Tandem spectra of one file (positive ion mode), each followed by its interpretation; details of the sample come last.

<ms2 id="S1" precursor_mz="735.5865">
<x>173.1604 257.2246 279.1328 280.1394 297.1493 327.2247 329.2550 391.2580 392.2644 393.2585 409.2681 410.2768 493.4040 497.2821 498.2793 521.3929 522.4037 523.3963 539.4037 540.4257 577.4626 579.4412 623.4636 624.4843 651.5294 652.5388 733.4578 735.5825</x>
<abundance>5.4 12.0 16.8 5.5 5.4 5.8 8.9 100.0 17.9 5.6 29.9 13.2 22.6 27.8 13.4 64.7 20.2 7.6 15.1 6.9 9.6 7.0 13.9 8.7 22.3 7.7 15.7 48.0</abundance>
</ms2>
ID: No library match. Candidate ion formulas, none certain: C43H79N2O7+, score 0.20. RT 659 s.

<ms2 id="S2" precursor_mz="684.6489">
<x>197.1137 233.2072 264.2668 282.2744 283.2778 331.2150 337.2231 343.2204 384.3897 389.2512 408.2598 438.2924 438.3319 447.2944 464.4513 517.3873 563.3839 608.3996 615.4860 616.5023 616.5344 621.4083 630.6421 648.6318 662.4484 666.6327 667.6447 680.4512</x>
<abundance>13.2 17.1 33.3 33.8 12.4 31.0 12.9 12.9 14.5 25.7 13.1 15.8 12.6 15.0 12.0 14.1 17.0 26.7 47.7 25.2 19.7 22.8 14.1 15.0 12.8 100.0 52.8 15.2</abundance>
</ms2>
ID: Ion formula probably C42H86NO5+. Some main peaks are unassigned, so the spectrum may be mixed. RT 699 s.

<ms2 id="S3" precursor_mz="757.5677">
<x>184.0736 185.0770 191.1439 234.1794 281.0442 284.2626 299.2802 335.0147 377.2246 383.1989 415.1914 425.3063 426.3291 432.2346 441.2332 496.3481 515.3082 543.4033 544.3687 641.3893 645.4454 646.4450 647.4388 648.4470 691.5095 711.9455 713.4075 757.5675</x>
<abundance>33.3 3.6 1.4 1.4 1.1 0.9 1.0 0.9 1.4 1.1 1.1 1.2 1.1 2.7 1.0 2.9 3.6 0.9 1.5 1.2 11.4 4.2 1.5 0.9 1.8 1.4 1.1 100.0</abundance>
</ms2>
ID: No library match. Candidate ion formulas, none certain: C40H77N4O9+, score 0.11. RT 660 s.

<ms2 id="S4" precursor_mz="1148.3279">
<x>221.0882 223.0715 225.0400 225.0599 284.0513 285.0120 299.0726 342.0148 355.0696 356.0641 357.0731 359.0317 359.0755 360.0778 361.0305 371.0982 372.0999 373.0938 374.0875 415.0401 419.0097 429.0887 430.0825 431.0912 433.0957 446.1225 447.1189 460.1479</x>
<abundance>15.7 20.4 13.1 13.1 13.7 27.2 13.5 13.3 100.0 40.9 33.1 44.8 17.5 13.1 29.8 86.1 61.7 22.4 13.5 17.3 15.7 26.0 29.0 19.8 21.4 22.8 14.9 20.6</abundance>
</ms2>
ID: Likely siloxane background ion. This scan alone may not settle the call. Estimated probability 0.93. RT 710 s.

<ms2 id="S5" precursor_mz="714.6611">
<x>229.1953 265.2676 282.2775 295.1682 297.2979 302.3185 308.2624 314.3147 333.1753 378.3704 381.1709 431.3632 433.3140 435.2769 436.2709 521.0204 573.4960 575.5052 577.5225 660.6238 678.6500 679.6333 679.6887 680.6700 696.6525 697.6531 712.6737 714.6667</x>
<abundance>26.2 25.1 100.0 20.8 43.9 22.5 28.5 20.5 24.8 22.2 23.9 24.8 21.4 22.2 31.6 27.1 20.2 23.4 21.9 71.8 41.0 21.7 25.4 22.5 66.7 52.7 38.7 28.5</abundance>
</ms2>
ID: Ion formula C43H88NO6+; adduct and structure open. This scan alone may not settle the call. RT 656 s.

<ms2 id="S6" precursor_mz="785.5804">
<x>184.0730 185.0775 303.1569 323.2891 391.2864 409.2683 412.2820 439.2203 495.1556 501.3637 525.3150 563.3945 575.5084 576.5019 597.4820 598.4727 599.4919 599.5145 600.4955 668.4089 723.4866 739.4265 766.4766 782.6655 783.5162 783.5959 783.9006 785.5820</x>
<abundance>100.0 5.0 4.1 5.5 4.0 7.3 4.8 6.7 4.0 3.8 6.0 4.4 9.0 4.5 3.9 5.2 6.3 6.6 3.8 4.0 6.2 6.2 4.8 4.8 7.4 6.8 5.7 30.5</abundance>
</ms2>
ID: Ion formula probably C43H82N2O8P+. Estimated probability 0.82. RT 711 s.
Peaks:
  785.5820 = C43H82N2O8P+ precursor
  599.4919 = C34H68N2O4P+
  439.2203 = C18H36N2O8P+
  412.2820 = C19H43NO6P+
  409.2683 = C22H37N2O5+
  303.1569 = C11H28O7P+
  184.0730 = C5H15NO4P+

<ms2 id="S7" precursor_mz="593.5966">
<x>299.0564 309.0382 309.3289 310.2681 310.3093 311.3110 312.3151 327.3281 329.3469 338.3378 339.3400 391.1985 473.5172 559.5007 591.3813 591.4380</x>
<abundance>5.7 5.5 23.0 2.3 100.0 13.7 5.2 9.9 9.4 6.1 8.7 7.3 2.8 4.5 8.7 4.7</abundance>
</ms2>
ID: Ion formula probably C38H77N2O2+. This scan alone may not settle the call. Estimated probability 0.73. RT 695 s.
Peaks:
  310.3093 = C20H40NO+
Ranked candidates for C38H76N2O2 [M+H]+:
  CCCCCCCCCCCCCCCCCC(=O)NCCNC(=O)CCCCCCCCCCCCCCCCC: 0.29
  CC(C)CCCCCCCCCCCCCCC(=O)NCCNC(=O)CCCCCCCCCCCCCCC(C)C: 0.03
  not listed: 0.68

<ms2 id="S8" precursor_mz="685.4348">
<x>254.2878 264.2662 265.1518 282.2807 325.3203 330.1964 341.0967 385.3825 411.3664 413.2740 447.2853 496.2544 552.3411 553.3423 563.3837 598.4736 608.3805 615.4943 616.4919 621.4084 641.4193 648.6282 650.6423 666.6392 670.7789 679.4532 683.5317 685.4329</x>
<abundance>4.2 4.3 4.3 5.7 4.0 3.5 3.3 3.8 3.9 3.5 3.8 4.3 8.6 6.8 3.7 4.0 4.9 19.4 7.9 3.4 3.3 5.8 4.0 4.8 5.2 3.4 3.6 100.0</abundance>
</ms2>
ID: Ion formula probably C42H63NaO4P+. This scan alone may not settle the call. RT 691 s.

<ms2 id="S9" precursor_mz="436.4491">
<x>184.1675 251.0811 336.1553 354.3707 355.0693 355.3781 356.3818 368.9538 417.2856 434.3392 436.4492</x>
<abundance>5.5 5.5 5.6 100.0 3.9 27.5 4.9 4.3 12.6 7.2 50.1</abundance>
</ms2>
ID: Ion formula C29H58NO+; adduct and structure open. This scan alone may not settle the call. RT 670 s.

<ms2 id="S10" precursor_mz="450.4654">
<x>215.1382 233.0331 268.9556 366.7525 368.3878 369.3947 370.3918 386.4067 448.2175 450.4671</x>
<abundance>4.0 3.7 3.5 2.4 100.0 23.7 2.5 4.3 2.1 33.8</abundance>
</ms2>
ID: Ion C30H60NO+, likely [M+H]+ of C30H59NO; structure open. Estimated probability 0.79. RT 693 s.
Peaks:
  450.4671 = C30H60NO+ precursor
  368.3878 = C24H50NO+

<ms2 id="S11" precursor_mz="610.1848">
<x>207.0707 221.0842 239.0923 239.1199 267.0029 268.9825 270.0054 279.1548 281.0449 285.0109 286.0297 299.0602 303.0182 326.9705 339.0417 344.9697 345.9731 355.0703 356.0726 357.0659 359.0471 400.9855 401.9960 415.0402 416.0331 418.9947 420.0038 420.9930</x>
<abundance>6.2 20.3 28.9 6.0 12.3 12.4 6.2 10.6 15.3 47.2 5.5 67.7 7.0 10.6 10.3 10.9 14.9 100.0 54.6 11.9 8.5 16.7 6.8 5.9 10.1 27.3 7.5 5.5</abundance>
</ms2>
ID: Likely siloxane background ion. Estimated probability 0.95. RT 667 s.

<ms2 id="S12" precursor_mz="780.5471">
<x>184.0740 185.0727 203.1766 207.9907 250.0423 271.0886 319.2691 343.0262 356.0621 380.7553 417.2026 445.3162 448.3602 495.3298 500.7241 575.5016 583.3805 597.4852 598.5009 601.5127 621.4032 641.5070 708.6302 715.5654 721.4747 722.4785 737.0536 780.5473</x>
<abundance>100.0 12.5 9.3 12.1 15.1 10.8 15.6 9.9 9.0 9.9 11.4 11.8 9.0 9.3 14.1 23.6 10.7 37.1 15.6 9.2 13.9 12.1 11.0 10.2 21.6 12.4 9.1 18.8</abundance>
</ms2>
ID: Ion formula probably C42H80NNaO8P+. This scan alone may not settle the call. Estimated probability 0.80. RT 696 s.
Peaks:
  780.5473 = C42H80NNaO8P+ precursor
  721.4747 = C39H71NaO8P+
  715.5654 = C41H80O7P+
  641.5070 = C41H70O3P+

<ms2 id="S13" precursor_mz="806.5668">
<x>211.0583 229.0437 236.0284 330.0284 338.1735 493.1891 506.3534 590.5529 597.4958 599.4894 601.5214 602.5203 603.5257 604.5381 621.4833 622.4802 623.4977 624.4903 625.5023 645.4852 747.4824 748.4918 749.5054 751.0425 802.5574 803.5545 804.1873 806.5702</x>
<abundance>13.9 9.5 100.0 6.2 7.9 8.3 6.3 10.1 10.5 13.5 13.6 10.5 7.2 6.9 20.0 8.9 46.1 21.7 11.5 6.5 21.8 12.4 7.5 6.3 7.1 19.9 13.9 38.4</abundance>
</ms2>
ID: Tentatively the lipid PC O-36:4;O (C44H82NO8P, [M+Na]+). Estimated probability 0.58. RT 660 s.
Peaks:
  806.5702 = C44H82NNaO8P+ precursor
  749.5054 = C41H75NaO8P+
  236.0284 = C5H12NNaO6P+
  211.0583 = C8H12NaO5+

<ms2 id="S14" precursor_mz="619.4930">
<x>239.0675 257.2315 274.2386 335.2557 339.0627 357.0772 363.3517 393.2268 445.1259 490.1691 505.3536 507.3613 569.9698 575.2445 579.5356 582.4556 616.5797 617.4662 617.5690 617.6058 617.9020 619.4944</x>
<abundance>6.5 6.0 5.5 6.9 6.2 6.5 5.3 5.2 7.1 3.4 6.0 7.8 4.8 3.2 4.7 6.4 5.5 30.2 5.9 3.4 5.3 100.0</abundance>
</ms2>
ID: Ion formula probably C38H67O6+. This scan alone may not settle the call. RT 677 s.

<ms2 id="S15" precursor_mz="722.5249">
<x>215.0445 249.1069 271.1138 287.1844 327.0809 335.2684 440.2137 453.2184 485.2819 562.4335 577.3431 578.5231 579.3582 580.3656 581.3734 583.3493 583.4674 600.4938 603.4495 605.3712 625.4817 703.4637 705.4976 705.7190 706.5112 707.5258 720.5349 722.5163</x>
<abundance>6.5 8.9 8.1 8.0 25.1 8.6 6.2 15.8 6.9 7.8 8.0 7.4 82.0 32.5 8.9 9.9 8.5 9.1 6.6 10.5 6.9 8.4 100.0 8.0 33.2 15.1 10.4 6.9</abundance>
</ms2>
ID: Ion formula probably C45H73NO4P+. This ion alone may not settle the call. Estimated probability 0.54. RT 662 s.
Peaks:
  706.5112 = C45H71O4P+•
  705.4976 = C45H70O4P+
  581.3734 = C36H54O4P+
  580.3656 = C36H53O4P+•
  579.3582 = C36H52O4P+
  485.2819 = C29H42O4P+
  453.2184 = C27H34O4P+

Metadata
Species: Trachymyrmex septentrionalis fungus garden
Mass spectrometer: maXis
Sample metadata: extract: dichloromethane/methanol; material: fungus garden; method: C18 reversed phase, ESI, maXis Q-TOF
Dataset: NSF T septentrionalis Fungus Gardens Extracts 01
